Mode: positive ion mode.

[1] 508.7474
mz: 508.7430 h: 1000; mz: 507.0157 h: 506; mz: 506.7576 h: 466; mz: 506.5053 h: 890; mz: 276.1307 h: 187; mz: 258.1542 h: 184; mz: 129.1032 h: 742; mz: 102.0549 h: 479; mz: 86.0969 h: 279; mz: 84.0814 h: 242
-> Low-mass fragments fit 129.1032 C6H13N2O+, 102.0549 C4H8NO2+, 86.0969 C5H12N+, 84.0814 C5H10N+. Commonly read as 86.0969 (leucine or isoleucine immonium), 84.0814 (lysine or pipecolate immonium), though other structures fit. It comes off at 1.9 min.

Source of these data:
Source: Mus musculus
Acquired on: maXis
Preparation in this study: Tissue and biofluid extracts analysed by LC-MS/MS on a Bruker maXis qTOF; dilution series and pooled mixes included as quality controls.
Material: brain
Treatment: saline, no Streptococcus
Data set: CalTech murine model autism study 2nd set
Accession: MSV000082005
